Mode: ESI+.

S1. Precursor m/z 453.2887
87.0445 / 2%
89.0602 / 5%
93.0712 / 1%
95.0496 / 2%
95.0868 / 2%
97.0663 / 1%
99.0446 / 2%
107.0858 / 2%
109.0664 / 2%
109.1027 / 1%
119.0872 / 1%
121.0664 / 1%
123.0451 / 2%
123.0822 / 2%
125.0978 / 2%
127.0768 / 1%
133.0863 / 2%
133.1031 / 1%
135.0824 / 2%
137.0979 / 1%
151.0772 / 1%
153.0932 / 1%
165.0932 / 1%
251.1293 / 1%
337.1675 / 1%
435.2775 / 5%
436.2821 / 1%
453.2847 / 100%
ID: Fragments with one fitting formula: 133.0863 C6H13O3+, 107.0858 C8H11+, 99.0446 C5H7O2+, 95.0496 C6H7O+, 89.0602 C4H9O2+, 87.0445 C4H7O2+. Elutes at 189 s.

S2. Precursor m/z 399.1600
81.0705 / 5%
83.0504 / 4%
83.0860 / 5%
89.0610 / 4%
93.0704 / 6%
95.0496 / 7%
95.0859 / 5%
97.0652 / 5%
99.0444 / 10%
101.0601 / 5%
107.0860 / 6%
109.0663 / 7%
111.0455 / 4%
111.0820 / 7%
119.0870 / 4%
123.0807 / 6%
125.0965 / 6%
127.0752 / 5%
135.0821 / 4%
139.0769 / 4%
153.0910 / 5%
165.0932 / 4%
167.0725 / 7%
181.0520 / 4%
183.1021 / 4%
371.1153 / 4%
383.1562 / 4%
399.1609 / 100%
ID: Best ion formula, uncertain: C17H28NaO9+. Another ion of the same compound would help confirm this. Elutes at 187 s.

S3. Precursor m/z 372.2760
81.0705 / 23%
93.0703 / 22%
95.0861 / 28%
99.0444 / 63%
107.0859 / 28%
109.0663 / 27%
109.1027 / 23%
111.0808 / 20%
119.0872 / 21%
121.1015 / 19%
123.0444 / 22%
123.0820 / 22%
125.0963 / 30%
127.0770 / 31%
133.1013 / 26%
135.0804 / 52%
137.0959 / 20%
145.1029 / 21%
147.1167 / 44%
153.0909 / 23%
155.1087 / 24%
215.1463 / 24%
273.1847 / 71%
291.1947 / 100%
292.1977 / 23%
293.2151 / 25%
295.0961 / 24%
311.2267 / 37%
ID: Fragments with one fitting formula: 147.1167 C11H15+, 133.1013 C10H13+, 123.0444 C7H7O2+, 121.1015 C9H13+, 111.0808 C7H11O+, 107.0859 C8H11+, 99.0444 C5H7O2+, 95.0861 C7H11+, 93.0703 C7H9+, 81.0705 C6H9+. Formula candidates: C20H38NO5+ 0.21. Elutes at 193 s.

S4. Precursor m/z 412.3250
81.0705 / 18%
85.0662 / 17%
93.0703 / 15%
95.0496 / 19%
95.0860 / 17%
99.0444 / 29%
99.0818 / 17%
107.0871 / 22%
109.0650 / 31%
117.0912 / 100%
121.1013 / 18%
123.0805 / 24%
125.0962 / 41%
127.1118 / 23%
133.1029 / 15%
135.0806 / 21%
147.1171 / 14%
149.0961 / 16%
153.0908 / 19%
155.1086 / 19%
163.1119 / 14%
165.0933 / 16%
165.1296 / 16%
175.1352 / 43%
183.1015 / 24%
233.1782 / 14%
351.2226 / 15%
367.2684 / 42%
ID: Best ion formula, uncertain: C20H46NO7+. (p = 0.56). Elutes at 194 s.
Assigned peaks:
367.2684: C18H39O7+ (C2H7N lost)
183.1015: C10H15O3+
175.1352: C12H17N+•
163.1119: C11H15O+
153.0908: C9H13O2+
149.0961: C10H13O+
147.1171: C11H15+
127.1118: C8H15O+
121.1013: C9H13+
117.0912: C6H13O2+
109.0650: C7H9O+
99.0444: C5H7O2+
95.0860: C7H11+
95.0496: C6H7O+
93.0703: C7H9+
81.0705: C6H9+

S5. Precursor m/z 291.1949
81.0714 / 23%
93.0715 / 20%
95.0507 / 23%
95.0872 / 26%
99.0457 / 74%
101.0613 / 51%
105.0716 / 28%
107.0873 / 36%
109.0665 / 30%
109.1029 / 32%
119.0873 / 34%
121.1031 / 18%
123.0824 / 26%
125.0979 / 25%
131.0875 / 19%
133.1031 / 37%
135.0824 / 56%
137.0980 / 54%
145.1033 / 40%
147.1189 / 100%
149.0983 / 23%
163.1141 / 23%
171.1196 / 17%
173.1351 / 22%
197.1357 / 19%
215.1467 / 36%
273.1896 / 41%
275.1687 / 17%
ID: Best ion formula, uncertain: C18H27O3+. Another ion of the same compound would help confirm this. Some main peaks are unassigned, so the spectrum may be mixed. Elutes at 193 s.

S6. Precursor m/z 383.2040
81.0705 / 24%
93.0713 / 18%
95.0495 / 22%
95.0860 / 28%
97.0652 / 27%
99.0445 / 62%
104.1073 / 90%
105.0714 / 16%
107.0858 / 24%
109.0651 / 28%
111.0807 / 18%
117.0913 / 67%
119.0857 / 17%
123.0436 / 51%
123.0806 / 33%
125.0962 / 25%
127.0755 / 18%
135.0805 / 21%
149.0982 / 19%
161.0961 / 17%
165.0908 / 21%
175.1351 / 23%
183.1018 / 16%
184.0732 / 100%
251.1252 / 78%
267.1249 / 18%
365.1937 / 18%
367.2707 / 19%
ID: Losses from the precursor: H2O to 365.1937. Fragments with one fitting formula: 127.0755 C7H11O2+, 119.0857 C9H11+, 117.0913 C6H13O2+, 111.0807 C7H11O+, 109.0651 C7H9O+, 107.0858 C8H11+, 104.1073 C5H14NO+, 99.0445 C5H7O2+, 97.0652 C6H9O+, 95.0860 C7H11+, 95.0495 C6H7O+, 81.0705 C6H9+. Elutes at 191 s.

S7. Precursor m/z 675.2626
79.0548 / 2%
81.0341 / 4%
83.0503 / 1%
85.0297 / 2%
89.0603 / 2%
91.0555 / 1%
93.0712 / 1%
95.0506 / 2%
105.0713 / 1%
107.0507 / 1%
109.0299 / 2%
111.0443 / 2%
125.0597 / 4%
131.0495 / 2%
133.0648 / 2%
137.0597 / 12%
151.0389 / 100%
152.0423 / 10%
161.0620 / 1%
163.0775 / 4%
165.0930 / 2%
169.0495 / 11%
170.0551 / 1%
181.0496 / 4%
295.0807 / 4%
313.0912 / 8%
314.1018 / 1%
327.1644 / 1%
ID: Tentatively COc1cc(CC(CO)C(CO)Cc2ccc(OC3OC(COC(=O)c4ccc(O)c(OC)c4)C(O)C(O)C3O)c(OC)c2)ccc1O or a related isomer (C34H42O14, [M+H]+). Likely class: Lignan glycosides. (p = 0.52). Elutes at 194 s.
Chance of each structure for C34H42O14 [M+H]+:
0.41 COc1cc(CC(CO)C(CO)Cc2ccc(OC3OC(COC(=O)c4ccc(O)c(OC)c4)C(O)C(O)C3O)c(OC)c2)ccc1O
0.59 something else
Assigned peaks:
313.0912: C14H17O8+
169.0495: C8H9O4+
151.0389: C8H7O3+
137.0597: C8H9O2+

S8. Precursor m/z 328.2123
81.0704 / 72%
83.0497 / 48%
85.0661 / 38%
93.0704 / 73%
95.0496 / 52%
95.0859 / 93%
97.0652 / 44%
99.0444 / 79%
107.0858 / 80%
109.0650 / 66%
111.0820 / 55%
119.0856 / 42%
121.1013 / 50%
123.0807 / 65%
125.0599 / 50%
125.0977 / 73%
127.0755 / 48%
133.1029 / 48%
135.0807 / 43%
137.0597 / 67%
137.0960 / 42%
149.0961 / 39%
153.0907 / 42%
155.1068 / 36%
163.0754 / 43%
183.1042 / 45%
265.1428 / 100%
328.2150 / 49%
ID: Best ion formula, uncertain: C17H30NO5+. The call may need more than this one scan. (p = 0.66). Elutes at 190 s.
Assigned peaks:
328.2150: C17H30NO5+ precursor
265.1428: C15H21O4+ (C2H9NO lost)
163.0754: C10H11O2+
155.1068: C9H15O2+
153.0907: C9H13O2+
149.0961: C10H13O+
137.0960: C9H13O+
137.0597: C8H9O2+
127.0755: C7H11O2+
125.0599: C7H9O2+
121.1013: C9H13+
119.0856: C9H11+
109.0650: C7H9O+
107.0858: C8H11+
99.0444: C5H7O2+
97.0652: C6H9O+
95.0859: C7H11+
95.0496: C6H7O+
93.0704: C7H9+
83.0497: C5H7O+
81.0704: C6H9+

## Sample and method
Source given for the study: environmental samples
Acquired on: Q-Exactive
Preparation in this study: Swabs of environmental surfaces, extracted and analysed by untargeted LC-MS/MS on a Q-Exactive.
Material: environmental swab
Setting: human habitat
Study: MS Human Habitat Group 2
